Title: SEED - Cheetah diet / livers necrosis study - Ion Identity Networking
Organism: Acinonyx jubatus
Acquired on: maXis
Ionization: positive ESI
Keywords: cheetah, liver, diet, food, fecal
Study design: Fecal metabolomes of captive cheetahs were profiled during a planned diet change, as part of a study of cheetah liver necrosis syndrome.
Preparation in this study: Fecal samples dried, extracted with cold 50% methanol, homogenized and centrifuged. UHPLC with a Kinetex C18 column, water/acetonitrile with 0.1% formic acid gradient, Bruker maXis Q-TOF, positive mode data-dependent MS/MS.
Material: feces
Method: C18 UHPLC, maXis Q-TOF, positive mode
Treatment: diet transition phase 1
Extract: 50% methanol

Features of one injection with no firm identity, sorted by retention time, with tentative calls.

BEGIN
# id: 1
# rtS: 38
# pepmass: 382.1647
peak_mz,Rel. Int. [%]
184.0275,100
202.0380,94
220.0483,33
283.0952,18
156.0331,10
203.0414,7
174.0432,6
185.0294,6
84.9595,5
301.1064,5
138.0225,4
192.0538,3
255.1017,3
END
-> Tentative formulas, best first: C15H29NO8P+, score 0.09. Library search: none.

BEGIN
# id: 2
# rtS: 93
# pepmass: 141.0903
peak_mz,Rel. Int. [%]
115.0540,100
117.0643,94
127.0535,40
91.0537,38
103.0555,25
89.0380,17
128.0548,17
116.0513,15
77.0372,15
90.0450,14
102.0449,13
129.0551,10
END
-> Formula: undetermined. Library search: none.

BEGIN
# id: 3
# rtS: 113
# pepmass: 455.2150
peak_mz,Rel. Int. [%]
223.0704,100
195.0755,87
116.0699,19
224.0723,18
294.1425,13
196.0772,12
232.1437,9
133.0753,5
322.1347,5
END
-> Low-mass fragments fit 133.0753 C8H9N2+, 116.0699 C5H10NO2+. Formula: undetermined. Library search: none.

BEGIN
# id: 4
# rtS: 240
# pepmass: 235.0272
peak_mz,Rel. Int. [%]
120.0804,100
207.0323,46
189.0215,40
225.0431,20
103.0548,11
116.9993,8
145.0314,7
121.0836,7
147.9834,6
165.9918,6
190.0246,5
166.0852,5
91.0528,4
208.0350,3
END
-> Reads as calcium adduct ion (CaC10H11O4+). (p = 0.57)

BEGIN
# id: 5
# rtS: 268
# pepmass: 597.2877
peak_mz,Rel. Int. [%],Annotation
464.2819,100,
465.2868,33,
486.2645,27,
339.2686,18,
148.0045,13,
504.2768,11,C25H46NO5S2+ (loss of CH3NO4)
126.0240,8,
482.2886,6,
340.2762,6,
466.2729,6,
229.1553,4,C11H21N2O3+
321.2542,4,
215.1726,3,
229.2042,3,
END
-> Likely taurodeoxycholic acid 3-sulfate, CC(CCC(=O)NCCS(=O)(=O)O)C1CCC2C3CCC4CC(OS(=O)(=O)O)CCC4(C)C3CC(O)C12C or a close isomer (C26H45NO9S2, [M+NH4]+). Likely class: Steroids and steroid derivatives. (p = 0.80).
Ranked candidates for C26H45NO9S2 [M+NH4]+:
  taurodeoxycholic acid 3-sulfate, CC(CCC(=O)NCCS(=O)(=O)O)C1CCC2C3CCC4CC(OS(=O)(=O)O)CCC4(C)C3CC(O)C12C 0.46
  Taurochenodeoxycholic acid 3-sulfate, CC(CCC(=O)NCCS(=O)(=O)O)C1CCC2C3C(O)CC4CC(OS(=O)(=O)O)CCC4(C)C3CCC12C 0.21
  Taurochenodeoxycholic acid 7-sulfate, CC(CCC(=O)NCCS(=O)(=O)O)C1CCC2C3C(OS(=O)(=O)O)CC4CC(O)CCC4(C)C3CCC12C 0.04
  other 0.29

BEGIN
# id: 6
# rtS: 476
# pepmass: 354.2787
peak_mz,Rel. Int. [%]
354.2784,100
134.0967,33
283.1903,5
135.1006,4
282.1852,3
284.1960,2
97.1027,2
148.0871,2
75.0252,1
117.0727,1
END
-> Tentative formulas, best first: C24H36NO+, score 0.78. The first would be C24H35NO as [M+H]+. Assuming C24H36NO+: fragment formulas: 282.1852 C19H24NO+, 134.0967 C9H12N+. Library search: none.
